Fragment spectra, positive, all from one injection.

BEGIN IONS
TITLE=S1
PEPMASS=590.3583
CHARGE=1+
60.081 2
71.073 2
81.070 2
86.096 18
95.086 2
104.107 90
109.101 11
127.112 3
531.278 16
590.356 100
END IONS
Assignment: Probably PC O-20:0, C28H58NO7P, as [M+K]+. Another ion of the same compound would help confirm this. Estimated probability 0.78. Retention time: 422 s. CE 32.
Assigned peaks: 590.356 = C28H58KNO7P+ precursor | 109.101 = C8H13+ | 104.107 = C5H14NO+ | 86.096 = C5H12N+

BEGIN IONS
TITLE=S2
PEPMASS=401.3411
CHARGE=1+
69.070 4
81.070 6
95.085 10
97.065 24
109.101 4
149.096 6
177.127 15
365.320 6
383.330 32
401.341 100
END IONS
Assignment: Tentatively 7-alpha-hydroxy-4-cholesten-3-one, CC(C)CCCC(C)C1CCC2C3C(O)CC4=CC(=O)CCC4(C)C3CCC12C (C27H44O2, [M+H]+). Likely class: Steroids and steroid derivatives. Estimated probability 0.52. Retention time: 423 s. CE 32.
Structure candidates for C27H44O2 [M+H]+, most likely first: 7-alpha-hydroxy-4-cholesten-3-one, CC(C)CCCC(C)C1CCC2C3C(O)CC4=CC(=O)CCC4(C)C3CCC12C 0.52 | CC(C)CCCC(C)C1CC(O)C2C3CC=C4CC(=O)CCC4(C)C3CCC12C 0.08 | CC(C)CCCC(C)C1CCC2C3CC(O)C4=CC(=O)CCC4(C)C3CCC12C 0.06 | CC(C)CCCC(C)C1CCC2C3CCC4=CC(=O)CCC4(C)C3C(O)CC12C 0.05 | CC(C)CCCC(C)C1CCC2C3CCC4=CC(=O)CC(O)C4(C)C3CCC12C 0.04 | something else 0.25
Assigned peaks: 401.341 = C27H45O2+ precursor | 383.330 = C27H43O+ loss of H2O | 365.320 = C27H41+ loss of 2 H2O | 177.127 = C12H17O+ | 149.096 = C10H13O+ | 109.101 = C8H13+ | 97.065 = C6H9O+ | 95.085 = C7H11+ | 81.070 = C6H9+ | 69.070 = C5H9+

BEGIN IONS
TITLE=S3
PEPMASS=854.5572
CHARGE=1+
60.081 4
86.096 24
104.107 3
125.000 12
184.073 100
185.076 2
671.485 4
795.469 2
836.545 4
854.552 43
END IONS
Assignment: A weak lead: PC 38:6;O3, C46H80NO11P, [M+H]+. Estimated probability 0.63. Retention time: 423 s. CE 32.
Assigned peaks: 854.552 = C46H81NO11P+ precursor | 836.545 = C46H79NO10P+ loss of H2O | 184.073 = C5H15NO4P+ | 125.000 = C2H6O4P+ | 86.096 = C5H12N+ | 60.081 = C3H10N+

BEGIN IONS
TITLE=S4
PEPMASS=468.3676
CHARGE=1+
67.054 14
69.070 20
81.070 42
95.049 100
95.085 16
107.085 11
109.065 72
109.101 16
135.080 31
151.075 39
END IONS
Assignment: Tentative composition C27H50NO5+. Estimated probability 0.53. Retention time: 423 s. CE 32.
Assigned peaks: 151.075 = C9H11O2+ | 135.080 = C9H11O+ | 109.101 = C8H13+ | 109.065 = C7H9O+ | 107.085 = C8H11+ | 95.085 = C7H11+ | 95.049 = C6H7O+ | 81.070 = C6H9+ | 69.070 = C5H9+ | 67.054 = C5H7+

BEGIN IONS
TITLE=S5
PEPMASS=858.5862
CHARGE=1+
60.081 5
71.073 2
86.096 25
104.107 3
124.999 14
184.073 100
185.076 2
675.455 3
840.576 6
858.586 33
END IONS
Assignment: Ion C46H85NO11P+, likely [M+H]+ of C46H84NO11P; structure open. Estimated probability 0.80. Retention time: 424 s. CE 32.
Structure candidates for C46H84NO11P [M+H]+, most likely first: CCC=CCC(C=CC1C2CC(OO2)C1CC=CCCCC(=O)OC(COCCCCCCCCCCCCCCCCCC)COP(=O)([O-])OCC[N+](C)(C)C)OO 0.05 | CCCCCCCCCCCCCCCCCC(=O)OCC(COP(=O)([O-])OCC[N+](C)(C)C)OC(=O)CCCC=CCC1C(O)CC(=O)C1C=CC(O)CCCCC 0.04 | something else 0.91
Assigned peaks: 858.586 = C46H85NO11P+ precursor | 840.576 = C46H83NO10P+ loss of H2O | 184.073 = C5H15NO4P+ | 124.999 = C2H6O4P+ | 86.096 = C5H12N+ | 60.081 = C3H10N+

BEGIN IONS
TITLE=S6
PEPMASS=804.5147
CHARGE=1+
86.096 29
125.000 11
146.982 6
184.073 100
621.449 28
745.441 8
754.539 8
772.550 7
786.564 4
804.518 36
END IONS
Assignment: Tentative composition C43H76NNaO9P+. Likely class: Glycerophospholipids. Another ion of the same compound would help confirm this. Estimated probability 0.84. Retention time: 424 s. CE 32.
Assigned peaks: 804.518 = C43H76NNaO9P+ precursor | 745.441 = C40H67NaO9P+ loss of C3H9N | 146.982 = C2H5NaO4P+ | 86.096 = C5H12N+

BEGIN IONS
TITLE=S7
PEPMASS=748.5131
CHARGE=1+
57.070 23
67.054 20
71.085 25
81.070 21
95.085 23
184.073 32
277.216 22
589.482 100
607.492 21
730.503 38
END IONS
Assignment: Tentative composition C39H75NO10P+. This scan alone may not settle the call. Estimated probability 0.85. Retention time: 424 s. CE 32.
Assigned peaks: 730.503 = C39H73NO9P+ loss of H2O | 607.492 = C37H67O6+ loss of C2H8NO4P | 589.482 = C37H65O5+ loss of C2H10NO5P | 277.216 = C18H29O2+ | 184.073 = C5H15NO4P+ | 95.085 = C7H11+ | 81.070 = C6H9+ | 71.085 = C5H11+ | 67.054 = C5H7+ | 57.070 = C4H9+

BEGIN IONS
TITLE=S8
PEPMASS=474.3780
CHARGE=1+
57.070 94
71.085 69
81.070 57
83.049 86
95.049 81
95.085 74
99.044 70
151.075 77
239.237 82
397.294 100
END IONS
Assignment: Ion C26H52NO6+, likely [M+NH4]+ of C26H48O6; structure open. Estimated probability 0.73. Retention time: 424 s. CE 32.
Assigned peaks: 397.294 = C23H41O5+ loss of C3H11NO | 239.237 = C16H31O+ | 151.075 = C9H11O2+ | 99.044 = C5H7O2+ | 95.085 = C7H11+ | 95.049 = C6H7O+ | 83.049 = C5H7O+ | 81.070 = C6H9+ | 71.085 = C5H11+ | 57.070 = C4H9+

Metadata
Organism or sample type: Mus musculus
Mass spectrometer: Thermo Q Exactive HF hybrid Orbitrap
Medium: standard chow diet
Material: liver
Project: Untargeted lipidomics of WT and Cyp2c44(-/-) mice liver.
